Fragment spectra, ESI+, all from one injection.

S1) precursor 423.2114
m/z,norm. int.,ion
387.2553,37,
377.2072,39,
369.2439,51,
351.2324,58,
299.1713,359,
298.1662,262,C15H24NO5+
297.1610,45,C18H21N2O2+
264.1234,999,C14H18NO4+
236.1284,37,
208.1167,103,
207.1134,142,C11H15N2O2+
130.0654,34,
120.0813,143,C8H10N+
119.0734,36,
117.0552,35,
105.0705,34,
86.0973,35,
84.0815,44,C5H10N+
Annotation?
Likely formula C21H30N2O7 ([M+H]+, ion C21H31N2O7+). Estimated probability 0.87. RT 5.4 min.
Structure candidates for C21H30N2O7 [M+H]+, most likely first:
  CC(C)CC(NC(=O)C(Cc1ccccc1)NC(CCCC(=O)O)C(=O)O)C(=O)O (in silico) (10%)
  CCC(C)C(NC(=O)C(Cc1ccccc1)NC(CCCC(=O)O)C(=O)O)C(=O)O (in silico) (4%)
  not listed (86%)

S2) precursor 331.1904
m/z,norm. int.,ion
331.1930,124,precursor
313.1803,80,C20H25O3+ (loss of H2O)
285.1850,394,C19H25O2+ (loss of CH2O2)
277.2166,48,
267.1745,999,C19H23O+ (loss of CH2O2 + H2O)
254.1665,38,
249.1639,100,C19H21+ (loss of CH6O4)
225.1274,47,C16H17O+
211.1451,55,
211.1119,431,C15H15O+
209.1327,124,C16H17+
197.0962,38,
187.1118,62,C13H15O+
173.0964,81,C12H13O+
169.1012,35,
155.0856,36,
95.0861,64,C7H11+
81.0705,48,C6H9+
What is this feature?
[M+H]+ of C20H26O4; a weak lead is 15-Hydroxy-7-oxodehydroabietic acid, CC(C)(O)c1ccc2c(c1)C(=O)CC1C(C)(C(=O)O)CCCC21C or something close to it. Estimated probability 0.67. RT 5.5 min.
Structure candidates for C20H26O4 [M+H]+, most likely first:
  15-Hydroxy-7-oxodehydroabietic acid, CC(C)(O)c1ccc2c(c1)C(=O)CC1C(C)(C(=O)O)CCCC21C (24%)
  C=C(CO)c1ccc2c(c1)C(O)CC1C(C)(C(=O)O)CCCC21C (12%)
  not listed (64%)

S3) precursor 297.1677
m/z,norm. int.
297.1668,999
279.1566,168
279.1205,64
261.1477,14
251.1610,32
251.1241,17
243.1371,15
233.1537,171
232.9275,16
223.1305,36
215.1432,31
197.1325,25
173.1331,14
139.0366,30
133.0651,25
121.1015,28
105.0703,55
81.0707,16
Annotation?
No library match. No confident formula. Losses from the precursor: H2O to 279.1566. By mass alone: 173.1331 C13H17+, 121.1015 C9H13+, 105.0703 C8H9+, 81.0707 C6H9+. RT 5.4 min.

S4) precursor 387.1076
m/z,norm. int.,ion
351.0865,999,C20H15O6+ (loss of 2 H2O)
326.0785,316,C18H14O6+•
325.1071,757,C19H17O5+ (loss of CH2O3)
323.0915,560,C19H15O5+ (loss of CH2O2 + H2O)
308.0679,292,C18H12O5+•
307.0964,851,C19H15O4+ (loss of CH4O4)
293.0807,682,C18H13O4+ (loss of C2H6O4)
292.0731,308,C18H12O4+•
265.0859,797,C17H13O3+
245.0444,255,C13H9O5+
237.0910,280,C16H13O2+
233.0598,284,C16H9O2+
219.0646,226,C12H11O4+
201.0547,897,C12H9O3+
193.0497,625,C10H9O4+
173.0599,245,C11H9O2+
150.0676,259,C9H10O2+•
137.0598,368,C8H9O2+
Identity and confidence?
[M+H]+ of C20H18O8; a weak lead is DCA-CC, COc1cc(C2Oc3c(OC)cc(C=CC(=O)O)cc3C2C(=O)O)ccc1O or something close to it. Estimated probability 0.69. RT 5.5 min.
Structure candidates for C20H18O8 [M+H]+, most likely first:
  DCA-CC, COc1cc(C2Oc3c(OC)cc(C=CC(=O)O)cc3C2C(=O)O)ccc1O (15%)
  COc1cc(C=C(C(=O)O)C(=Cc2ccc(O)c(OC)c2)C(=O)O)ccc1O (12%)
  not listed (73%)

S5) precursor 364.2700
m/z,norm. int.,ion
293.2112,734,C18H29O3+ (loss of H9NO3)
275.2008,999,C18H27O2+ (loss of H11NO4)
207.1382,295,
193.1226,265,C12H17O2+
177.1276,335,C12H17O+
159.1015,306,C8H15O3+
153.1275,603,C10H17O+
147.1171,251,C11H15+
139.1119,720,C9H15O+
135.1171,251,C10H15+
133.1014,265,C10H13+
121.1016,245,C9H13+
107.0860,275,C8H11+
95.0861,487,C7H11+
93.0705,607,C7H9+
83.0498,397,C5H7O+
81.0706,621,C6H9+
79.0549,372,C6H7+
Annotation?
Tentatively the lipid FA 18:1;O4 (C18H34O6, [M+NH4]+). Estimated probability 0.68. RT 5.5 min.

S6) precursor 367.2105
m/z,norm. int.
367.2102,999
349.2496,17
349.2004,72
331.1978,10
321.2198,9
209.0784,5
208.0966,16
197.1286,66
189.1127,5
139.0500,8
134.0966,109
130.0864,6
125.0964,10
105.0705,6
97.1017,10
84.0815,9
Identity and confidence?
Ion formula probably C18H32NaO6+. The call may need more than this one scan. RT 5.4 min.

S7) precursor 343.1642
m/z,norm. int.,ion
343.1630,999,precursor
325.1909,121,
289.1793,138,
281.2007,122,
225.1609,84,
212.0922,137,C10H14NO4+
184.0971,160,C9H14NO3+
166.0863,85,C9H12NO2+
123.1170,89,C9H15+
121.1016,89,C9H13+
119.0859,74,C9H11+
109.1016,99,C8H13+
107.0860,115,C8H11+
105.0704,213,C8H9+
95.0862,141,C7H11+
93.0704,120,C7H9+
86.0971,78,C5H12N+
81.0706,186,C6H9+
What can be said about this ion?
Likely formula C17H24N2O4 ([M+Na]+, ion C17H24N2NaO4+). Another ion of the same compound would help confirm this. Estimated probability 0.79. RT 5.3 min.

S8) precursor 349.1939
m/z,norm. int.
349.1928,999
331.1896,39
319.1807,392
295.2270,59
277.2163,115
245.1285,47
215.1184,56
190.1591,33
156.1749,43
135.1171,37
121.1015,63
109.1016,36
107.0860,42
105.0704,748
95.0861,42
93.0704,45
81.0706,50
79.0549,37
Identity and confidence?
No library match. No confident formula. By mass alone: 156.1749 C10H22N+, 121.1015 C9H13+, 107.0860 C8H11+, 105.0704 C8H9+, 95.0861 C7H11+, 93.0704 C7H9+, 81.0706 C6H9+. RT 5.3 min.

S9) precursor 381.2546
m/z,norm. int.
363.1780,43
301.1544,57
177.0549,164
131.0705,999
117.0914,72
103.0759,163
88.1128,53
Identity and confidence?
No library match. No confident formula. By mass alone: 131.0705 C6H11O3+, 117.0914 C6H13O2+, 103.0759 C5H11O2+, 88.1128 C5H14N+. RT 5.5 min.

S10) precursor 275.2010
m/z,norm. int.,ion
275.2000,999,precursor
257.1907,200,C18H25O+ (loss of H2O)
215.1274,267,
204.1467,248,
203.1280,223,
197.1174,782,
176.1517,198,
153.0911,215,C9H13O2+
147.1171,195,C11H15+
133.1015,311,C10H13+
125.0964,231,C8H13O+
119.0859,243,C9H11+
107.0860,206,C8H11+
105.0704,296,C8H9+
95.0861,194,C7H11+
93.0705,188,C7H9+
91.0549,212,C7H7+
81.0706,187,C6H9+
Which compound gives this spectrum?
The ion is C18H27O2+. Estimated probability 1.00. RT 5.5 min.

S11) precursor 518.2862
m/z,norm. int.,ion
518.2866,223,precursor
459.2123,92,C20H37NaO8P+ (loss of C3H9N)
335.2195,296,C18H32NaO4+
317.2104,31,
146.9820,111,C2H5NaO4P+
104.1075,999,C5H14NO+
103.0395,71,C4H7O3+
86.0971,88,C5H12N+
Which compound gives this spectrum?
Likely formula C23H46NO8P ([M+Na]+, ion C23H46NNaO8P+). Estimated probability 0.81. RT 5.5 min.

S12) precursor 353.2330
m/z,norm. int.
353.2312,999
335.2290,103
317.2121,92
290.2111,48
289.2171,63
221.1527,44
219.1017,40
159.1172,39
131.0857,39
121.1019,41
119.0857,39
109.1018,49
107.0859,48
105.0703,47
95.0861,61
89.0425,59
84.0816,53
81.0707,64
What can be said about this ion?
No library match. No confident formula. Losses from the precursor: 2 H2O to 317.2121, CH2O2 + H2O to 289.2171. By mass alone: 159.1172 C12H15+, 131.0857 C10H11+, 121.1019 C9H13+, 119.0857 C9H11+, 109.1018 C8H13+, 107.0859 C8H11+, 105.0703 C8H9+, 95.0861 C7H11+, 84.0816 C5H10N+, 81.0707 C6H9+. RT 5.5 min.

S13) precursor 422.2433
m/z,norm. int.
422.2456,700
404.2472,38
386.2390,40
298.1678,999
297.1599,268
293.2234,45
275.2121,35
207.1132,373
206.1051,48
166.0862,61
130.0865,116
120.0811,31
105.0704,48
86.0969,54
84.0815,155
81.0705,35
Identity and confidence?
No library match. Ranked ion formulas (unconfirmed): C25H32N3O3+ (score 0.27, explains 93%). By mass alone: 130.0865 C6H12NO2+, 86.0969 C5H12N+, 84.0815 C5H10N+. RT 5.4 min.

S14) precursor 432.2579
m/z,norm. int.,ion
432.2523,96,
414.2477,578,C19H37NNaO7+ (loss of H2O)
396.2383,999,
387.3011,134,
378.2275,241,
354.2274,132,
336.2168,170,
262.1653,98,C12H24NO5+
244.1543,99,C12H22NO4+
227.1280,97,C12H19O4+
226.1439,309,C12H20NO3+
208.1340,88,C12H18NO2+
191.1068,85,C12H15O2+
184.1334,659,C10H18NO2+
182.1544,142,C11H20NO+
170.1178,255,C9H16NO2+
146.0814,415,C6H12NO3+
128.0708,138,C6H10NO2+
Best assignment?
Ion formula probably C19H39NNaO8+. Another ion of the same compound would help confirm this. Estimated probability 0.82. RT 5.4 min.

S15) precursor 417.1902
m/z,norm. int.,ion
399.3225,44,
399.1800,40,
381.3120,32,
353.2304,156,C18H34NaO5+ (loss of O2S)
345.1882,122,C15H30NaO7+ (loss of C3H4S)
335.2195,283,C18H32NaO4+ (loss of H2O3S)
319.2247,999,C18H32NaO3+ (loss of H2O4S)
317.2092,155,
301.2140,275,
273.1672,50,C12H26NaO5+
195.0995,288,C9H16NaO3+
What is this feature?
Likely formula C18H34O7S ([M+Na]+, ion C18H34NaO7S+). Estimated probability 0.78. RT 5.5 min.
Structure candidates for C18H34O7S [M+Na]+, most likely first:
  8-(3-octyloxiran-2-yl)-8-sulfooctaneperoxoic acid, CCCCCCCCC1OC1C(CCCCCCC(=O)OO)S(=O)(=O)O (5%)
  8-[3-(1-sulfooctyl)oxiran-2-yl]octaneperoxoic acid, CCCCCCCC(C1OC1CCCCCCCC(=O)OO)S(=O)(=O)O (4%)
  10-hydroxy-11-(3-pentyloxiran-2-yl)-9-sulfoundecanoic acid, CCCCCC1OC1CC(O)C(CCCCCCCC(=O)O)S(=O)(=O)O (3%)
  CCCCCC(O)C=CC(O)C(CCCCCCCC(=O)O)S(=O)(=O)O (in silico) (3%)
  not listed (85%)

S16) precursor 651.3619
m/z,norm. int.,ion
500.2767,152,C27H38N3O6+
482.2654,461,
452.2547,410,
387.1916,371,C21H27N2O5+
377.2066,155,C20H29N2O5+
369.1812,516,C21H25N2O4+
359.1968,756,C20H27N2O4+
351.1709,166,C21H23N2O3+
341.1863,999,C20H25N2O3+
339.1707,379,C20H23N2O3+
311.1757,795,C19H23N2O2+
264.1231,487,C14H18NO4+
261.1599,139,C15H21N2O2+
229.1546,210,C11H21N2O3+
228.1020,206,C14H14NO2+
212.1283,314,C11H18NO3+
116.0710,280,C5H10NO2+
86.0970,231,C5H12N+
Annotation?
Ion formula probably C32H51N4O10+. Estimated probability 0.64. RT 5.3 min.

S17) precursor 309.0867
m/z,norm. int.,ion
309.0871,958,precursor
291.1953,42,
281.0922,433,C16H13N2O3+ (loss of CO)
263.0816,999,C16H11N2O2+ (loss of CH2O2)
206.0840,52,
Best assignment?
Likely Flazin, O=C(O)c1cc2c([nH]c3ccccc32)c(-c2ccc(CO)o2)n1 (C17H12N2O4, [M+H]+). Estimated probability 0.76. RT 5.4 min.
Structure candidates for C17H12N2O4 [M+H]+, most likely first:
  Flazin, O=C(O)c1cc2c([nH]c3ccccc32)c(-c2ccc(CO)o2)n1 (76%)
  not listed (24%)

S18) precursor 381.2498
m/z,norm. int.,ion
363.2233,34,
363.1789,71,
319.1882,30,
271.2055,50,
253.1951,51,
177.0547,49,C10H9O3+
131.0705,999,C6H11O3+
117.0913,65,C6H13O2+
103.0759,186,C5H11O2+
Best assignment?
Ion formula probably C18H37O8+. Estimated probability 0.61. RT 5.5 min.
Structure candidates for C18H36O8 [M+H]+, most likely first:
  CC(O)COC(C)COC(C)COC(C)COC(C)COC(C)C(=O)O (in silico) (13%)
  not listed (87%)

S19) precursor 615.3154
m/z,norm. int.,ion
615.3155,999,precursor
571.3255,44,C32H44N4NaO4+ (loss of CO2)
492.2473,93,C26H35N3NaO5+
491.2394,106,
490.2317,234,C26H33N3NaO5+
366.1553,163,
365.1476,92,
327.1682,54,
325.1525,160,
321.1573,45,
315.1679,96,
313.1523,151,
281.1625,52,
202.0840,393,C10H13NNaO2+
190.0840,137,C9H13NNaO2+
189.0762,43,C8H13O5+
148.0735,102,C7H11NNaO+
146.0578,39,C7H9NNaO+
What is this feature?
Tentatively Urobilinogen, CCC1=C(C)C(Cc2[nH]c(Cc3[nH]c(CC4NC(=O)C(C)=C4CC)c(C)c3CCC(=O)O)c(CCC(=O)O)c2C)NC1=O (C33H44N4O6, [M+Na]+). Estimated probability 0.63. RT 5.5 min.
Structure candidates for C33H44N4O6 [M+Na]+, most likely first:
  Urobilinogen, CCC1=C(C)C(Cc2[nH]c(Cc3[nH]c(CC4NC(=O)C(C)=C4CC)c(C)c3CCC(=O)O)c(CCC(=O)O)c2C)NC1=O (63%)
  CCC1=C(C)C(Cc2[nH]c(Cc3[nH]c(CC4NC(=O)C(CC)=C4C)c(C)c3CCC(=O)O)c(CCC(=O)O)c2C)NC1=O (4%)
  not listed (33%)

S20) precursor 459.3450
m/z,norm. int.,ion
459.3460,110,precursor
379.3320,52,C23H43N2O2+ (loss of CH4O4)
327.2281,437,C17H31N2O4+
295.2270,999,C18H31O3+
282.2063,58,C16H28NO3+
277.2164,121,
266.2117,91,C16H28NO2+
198.1492,52,C11H20NO2+
179.1432,54,C12H19O+
173.1292,58,C8H17N2O2+
161.1327,39,
151.1120,172,C10H15O+
147.1129,82,C6H15N2O2+
130.0865,135,C6H12NO2+
128.0708,49,C6H10NO2+
112.1125,47,C7H14N+
99.0797,63,C6H11O+
84.0803,203,C5H10N+
Annotation?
Ion formula probably C24H47N2O6+. A better scan would help confirm this. Estimated probability 0.84. RT 5.3 min.

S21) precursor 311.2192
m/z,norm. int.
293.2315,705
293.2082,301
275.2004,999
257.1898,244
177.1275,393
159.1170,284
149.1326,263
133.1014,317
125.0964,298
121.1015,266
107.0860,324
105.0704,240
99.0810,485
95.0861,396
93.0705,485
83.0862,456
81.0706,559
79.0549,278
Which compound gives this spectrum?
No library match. No confident formula. Losses from the precursor: H2O to 293.2082. By mass alone: 107.0860 C8H11+, 105.0704 C8H9+, 99.0810 C6H11O+, 95.0861 C7H11+, 93.0705 C7H9+, 83.0862 C6H11+, 81.0706 C6H9+, 79.0549 C6H7+. RT 5.5 min.

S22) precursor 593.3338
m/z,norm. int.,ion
593.3335,516,precursor
469.2574,74,
468.2492,159,C26H34N3O5+
344.1730,999,C19H24N2O4+•
343.1653,404,C19H23N2O4+
285.1596,79,C17H21N2O2+
271.1440,32,
Best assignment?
Likely formula C33H44N4O6 ([M+H]+, ion C33H45N4O6+). Estimated probability 0.74. RT 5.5 min.
Structure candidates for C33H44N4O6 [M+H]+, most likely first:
  CCC1=C(C)C(Cc2[nH]c(C=C3N=C(CC4NC(=O)C(C)C4CC)C(C)=C3CCC(=O)O)c(CCC(=O)O)c2C)NC1=O (in silico) (16%)
  not listed (84%)

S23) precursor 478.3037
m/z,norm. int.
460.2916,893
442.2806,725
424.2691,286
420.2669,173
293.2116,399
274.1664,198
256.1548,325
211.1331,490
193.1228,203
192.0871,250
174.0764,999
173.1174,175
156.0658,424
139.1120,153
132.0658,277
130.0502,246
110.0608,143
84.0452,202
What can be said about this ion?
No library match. Ranked ion formulas (unconfirmed): C23H44NO9+ (score 0.57, explains 87%). Top candidate: [M+H]+ of C23H43NO9. Under C23H44NO9+: fragments: 460.2916 C23H42NO8+, 442.2806 C23H40NO7+, 424.2691 C23H38NO6+, 274.1664 C13H24NO5+, 256.1548 C13H22NO4+, 211.1331 C12H19O3+, 193.1228 C12H17O2+, 192.0871 C7H14NO5+, 174.0764 C7H12NO4+, 173.1174 C9H17O3+, 156.0658 C7H10NO3+, 139.1120 C9H15O+, 132.0658 C5H10NO3+, 130.0502 C5H8NO3+, 110.0608 C6H8NO+, 84.0452 C4H6NO+. RT 5.3 min.

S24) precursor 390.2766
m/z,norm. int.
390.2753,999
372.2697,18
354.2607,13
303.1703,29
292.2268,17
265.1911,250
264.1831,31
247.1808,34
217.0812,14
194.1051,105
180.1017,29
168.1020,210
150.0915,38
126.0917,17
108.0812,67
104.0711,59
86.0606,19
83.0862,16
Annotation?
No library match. Ranked ion formulas (unconfirmed): C22H36N3O3+ (score 0.56, explains 88%). Top candidate: [M+H]+ of C22H35N3O3. Under C22H36N3O3+: fragments: 303.1703 C17H23N2O3+, 292.2268 C18H30NO2+, 265.1911 C15H25N2O2+, 247.1808 C15H23N2O+, 180.1017 C10H14NO2+, 168.1020 C9H14NO2+, 150.0915 C9H12NO+, 126.0917 C7H12NO+, 108.0812 C7H10N+, 104.0711 C4H10NO2+, 86.0606 C4H8NO+, 83.0862 C6H11+. RT 5.4 min.

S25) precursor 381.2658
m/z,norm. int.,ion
381.2660,999,precursor
363.2698,22,
363.2196,13,
363.1740,45,
336.1565,32,
327.2310,19,C22H31O2+ (loss of 3 H2O)
319.1879,35,
271.2062,13,C19H27O+
265.1922,13,
253.1956,27,C19H25+
222.1117,19,
134.0965,19,
131.0706,261,C6H11O3+
117.0917,15,C6H13O2+
103.0758,48,C5H11O2+
93.0707,13,C7H9+
84.0812,19,
81.0707,14,C6H9+
Annotation?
Ion formula probably C22H37O5+. A better scan would help confirm this. Estimated probability 0.63. RT 5.5 min.

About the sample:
Organism: Mus musculus
Mass spectrometer: Q Exactive
Preparation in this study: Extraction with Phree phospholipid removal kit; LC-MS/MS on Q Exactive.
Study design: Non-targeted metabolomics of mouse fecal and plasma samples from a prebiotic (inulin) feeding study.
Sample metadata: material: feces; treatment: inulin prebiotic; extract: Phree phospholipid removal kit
Study: Plasma and Fecal Samples
Tags: metabolomics, plasma
